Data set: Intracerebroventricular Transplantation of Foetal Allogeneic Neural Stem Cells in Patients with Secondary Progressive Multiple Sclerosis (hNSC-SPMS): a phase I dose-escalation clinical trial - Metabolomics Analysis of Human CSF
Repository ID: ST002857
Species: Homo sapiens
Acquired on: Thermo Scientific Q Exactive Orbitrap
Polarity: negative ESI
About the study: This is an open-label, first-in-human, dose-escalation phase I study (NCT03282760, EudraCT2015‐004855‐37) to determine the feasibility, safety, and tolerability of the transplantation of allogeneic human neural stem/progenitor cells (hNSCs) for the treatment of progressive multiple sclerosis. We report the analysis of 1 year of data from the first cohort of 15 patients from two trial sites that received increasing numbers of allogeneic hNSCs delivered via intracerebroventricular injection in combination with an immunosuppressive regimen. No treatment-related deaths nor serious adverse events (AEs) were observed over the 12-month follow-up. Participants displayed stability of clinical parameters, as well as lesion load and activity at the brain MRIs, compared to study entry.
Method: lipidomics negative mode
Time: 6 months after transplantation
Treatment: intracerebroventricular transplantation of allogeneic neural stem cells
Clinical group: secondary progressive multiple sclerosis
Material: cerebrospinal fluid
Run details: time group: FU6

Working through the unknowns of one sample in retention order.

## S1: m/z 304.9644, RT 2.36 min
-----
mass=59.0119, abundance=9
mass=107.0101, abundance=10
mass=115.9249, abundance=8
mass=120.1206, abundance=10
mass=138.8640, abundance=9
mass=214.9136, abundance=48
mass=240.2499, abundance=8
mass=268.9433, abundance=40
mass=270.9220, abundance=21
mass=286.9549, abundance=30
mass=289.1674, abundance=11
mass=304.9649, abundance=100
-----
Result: Reads as inorganic or metal-containing ion. Confidence 0.80.

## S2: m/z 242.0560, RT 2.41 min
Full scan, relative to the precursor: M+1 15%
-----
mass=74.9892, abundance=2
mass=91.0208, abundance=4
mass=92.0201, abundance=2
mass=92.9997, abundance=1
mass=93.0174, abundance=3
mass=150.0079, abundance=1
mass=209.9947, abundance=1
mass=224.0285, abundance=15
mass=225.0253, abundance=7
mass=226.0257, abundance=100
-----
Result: Ranked ion formulas (unconfirmed): C12H8N3O3- (42% of fragment height).

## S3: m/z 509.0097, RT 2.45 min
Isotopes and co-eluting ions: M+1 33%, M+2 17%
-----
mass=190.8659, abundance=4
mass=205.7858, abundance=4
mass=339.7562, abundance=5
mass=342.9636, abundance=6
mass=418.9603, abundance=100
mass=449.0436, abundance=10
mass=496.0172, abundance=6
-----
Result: Reads as inorganic or metal-containing ion. A better scan would help confirm this. Confidence 0.78.

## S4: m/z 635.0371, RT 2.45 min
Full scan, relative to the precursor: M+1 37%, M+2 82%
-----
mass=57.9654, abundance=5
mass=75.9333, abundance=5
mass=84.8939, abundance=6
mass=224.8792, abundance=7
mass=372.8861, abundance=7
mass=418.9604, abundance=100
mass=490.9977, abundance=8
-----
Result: Reads as inorganic or metal-containing ion. Confidence 0.65.

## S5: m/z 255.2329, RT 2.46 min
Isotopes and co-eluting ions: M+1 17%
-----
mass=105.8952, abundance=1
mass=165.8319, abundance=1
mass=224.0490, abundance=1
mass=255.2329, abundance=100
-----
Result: Ion formula C16H31O2-; adduct and structure open.

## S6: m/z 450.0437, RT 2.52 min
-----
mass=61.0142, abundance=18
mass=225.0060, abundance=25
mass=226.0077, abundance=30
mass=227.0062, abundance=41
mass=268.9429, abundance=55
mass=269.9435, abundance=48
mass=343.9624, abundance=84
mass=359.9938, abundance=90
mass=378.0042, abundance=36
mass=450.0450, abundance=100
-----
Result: Reads as inorganic or metal-containing ion. Confidence 0.80.

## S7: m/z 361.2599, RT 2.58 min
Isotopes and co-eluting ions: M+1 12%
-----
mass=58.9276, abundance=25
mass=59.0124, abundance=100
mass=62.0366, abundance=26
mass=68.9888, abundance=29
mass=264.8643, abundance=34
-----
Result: Best ion formula, uncertain: C19H37O6-. A better scan would help confirm this.

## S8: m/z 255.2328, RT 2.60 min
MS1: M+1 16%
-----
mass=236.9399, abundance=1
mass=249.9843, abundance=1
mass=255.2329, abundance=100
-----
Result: Best ion formula, uncertain: C16H31O2-. A better scan would help confirm this.

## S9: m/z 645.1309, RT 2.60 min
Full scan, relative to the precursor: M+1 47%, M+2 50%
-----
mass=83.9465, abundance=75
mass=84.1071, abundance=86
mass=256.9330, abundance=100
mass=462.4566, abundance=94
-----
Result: Best ion formula, uncertain: C26H29O19-. A better scan would help confirm this. Some main peaks are unassigned, so the spectrum may be mixed.

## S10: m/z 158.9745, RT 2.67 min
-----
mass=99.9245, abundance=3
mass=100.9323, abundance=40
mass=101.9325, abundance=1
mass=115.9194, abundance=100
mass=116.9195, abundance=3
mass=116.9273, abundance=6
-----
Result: Reads as inorganic or metal-containing ion. Confidence 0.80.

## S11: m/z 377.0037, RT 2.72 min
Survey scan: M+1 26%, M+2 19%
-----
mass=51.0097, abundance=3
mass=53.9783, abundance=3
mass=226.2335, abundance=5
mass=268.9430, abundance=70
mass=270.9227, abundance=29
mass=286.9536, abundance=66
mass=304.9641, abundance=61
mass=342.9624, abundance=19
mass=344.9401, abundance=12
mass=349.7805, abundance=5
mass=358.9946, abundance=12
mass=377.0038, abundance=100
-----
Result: Reads as inorganic or metal-containing ion. Confidence 0.80.

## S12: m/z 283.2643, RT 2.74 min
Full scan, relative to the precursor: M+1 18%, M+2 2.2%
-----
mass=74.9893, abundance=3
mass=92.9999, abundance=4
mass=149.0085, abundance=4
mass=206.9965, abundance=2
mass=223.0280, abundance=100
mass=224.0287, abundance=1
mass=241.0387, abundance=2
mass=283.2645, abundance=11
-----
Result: Best ion formula, uncertain: C18H35O2-. Some main peaks are unassigned, so the spectrum may be mixed.

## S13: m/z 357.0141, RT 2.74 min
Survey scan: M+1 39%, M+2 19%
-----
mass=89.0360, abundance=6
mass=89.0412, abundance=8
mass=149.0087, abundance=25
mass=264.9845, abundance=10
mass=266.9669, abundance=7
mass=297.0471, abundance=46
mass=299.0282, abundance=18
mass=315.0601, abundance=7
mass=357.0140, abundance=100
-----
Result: No annotation.

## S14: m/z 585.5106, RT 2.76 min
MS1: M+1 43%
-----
mass=62.2588, abundance=7
mass=68.4993, abundance=8
mass=78.9053, abundance=7
mass=81.1383, abundance=7
mass=92.2121, abundance=8
mass=103.3125, abundance=9
mass=151.6252, abundance=8
mass=229.3587, abundance=10
mass=255.2329, abundance=100, label=C16H31O2-
mass=297.0449, abundance=9
-----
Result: Ion formula C35H69O6-; adduct and structure open. Class: Glycerolipids. Confidence 0.91.

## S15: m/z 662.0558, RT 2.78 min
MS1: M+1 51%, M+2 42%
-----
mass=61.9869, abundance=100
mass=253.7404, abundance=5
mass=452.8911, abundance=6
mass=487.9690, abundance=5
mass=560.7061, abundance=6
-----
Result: Reads as inorganic or metal-containing ion. Confidence 0.65.

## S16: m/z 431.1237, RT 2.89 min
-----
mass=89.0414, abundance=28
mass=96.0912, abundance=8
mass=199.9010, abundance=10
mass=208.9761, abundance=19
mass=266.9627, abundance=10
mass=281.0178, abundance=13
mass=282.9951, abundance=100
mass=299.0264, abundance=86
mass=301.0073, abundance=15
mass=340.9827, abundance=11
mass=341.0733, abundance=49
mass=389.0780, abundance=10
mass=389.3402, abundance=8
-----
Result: Reads as metal adduct ion. Confidence 0.53. The spectrum may be mixed.

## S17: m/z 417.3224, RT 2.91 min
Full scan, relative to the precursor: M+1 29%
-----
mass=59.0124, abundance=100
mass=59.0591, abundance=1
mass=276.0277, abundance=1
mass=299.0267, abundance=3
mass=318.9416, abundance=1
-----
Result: Best ion formula, uncertain: C23H45O6-.

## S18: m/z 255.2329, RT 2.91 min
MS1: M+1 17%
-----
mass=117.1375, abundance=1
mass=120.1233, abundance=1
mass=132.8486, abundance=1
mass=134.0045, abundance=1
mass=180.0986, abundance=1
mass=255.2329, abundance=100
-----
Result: Best ion formula, uncertain: C16H31O2-.

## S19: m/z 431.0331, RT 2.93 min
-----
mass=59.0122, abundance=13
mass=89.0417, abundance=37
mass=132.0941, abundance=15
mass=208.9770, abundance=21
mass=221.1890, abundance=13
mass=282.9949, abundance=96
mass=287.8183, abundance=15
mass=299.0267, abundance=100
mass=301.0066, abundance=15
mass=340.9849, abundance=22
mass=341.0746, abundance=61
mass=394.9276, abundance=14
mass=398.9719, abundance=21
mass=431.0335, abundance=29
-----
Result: Ranked ion formulas (unconfirmed): C13H19O12S2- (64% of fragment height); C14H15N4O8S2- (69% of fragment height). The spectrum may be mixed.

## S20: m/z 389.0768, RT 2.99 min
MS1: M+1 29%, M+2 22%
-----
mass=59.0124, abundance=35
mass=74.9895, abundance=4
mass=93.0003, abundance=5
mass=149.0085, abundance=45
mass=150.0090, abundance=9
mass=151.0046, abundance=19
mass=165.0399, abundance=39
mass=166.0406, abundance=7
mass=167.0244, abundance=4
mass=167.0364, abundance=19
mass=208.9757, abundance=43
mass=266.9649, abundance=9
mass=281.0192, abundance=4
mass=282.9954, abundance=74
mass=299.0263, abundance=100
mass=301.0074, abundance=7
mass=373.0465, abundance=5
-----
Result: Ranked ion formulas (unconfirmed): C13H17N4O8S- (88% of fragment height).

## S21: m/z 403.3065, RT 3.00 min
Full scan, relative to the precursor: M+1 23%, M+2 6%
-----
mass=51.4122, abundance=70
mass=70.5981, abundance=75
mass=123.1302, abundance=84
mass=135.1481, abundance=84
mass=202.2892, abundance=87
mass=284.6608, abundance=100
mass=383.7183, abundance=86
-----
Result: Best ion formula, uncertain: C22H43O6-. Some main peaks are unassigned, so the spectrum may be mixed.

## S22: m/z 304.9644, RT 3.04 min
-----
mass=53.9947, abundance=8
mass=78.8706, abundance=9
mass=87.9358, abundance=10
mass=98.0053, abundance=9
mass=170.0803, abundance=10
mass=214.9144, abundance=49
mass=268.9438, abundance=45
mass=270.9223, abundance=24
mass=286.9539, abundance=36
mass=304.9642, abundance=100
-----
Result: Reads as inorganic or metal-containing ion. Confidence 0.80.
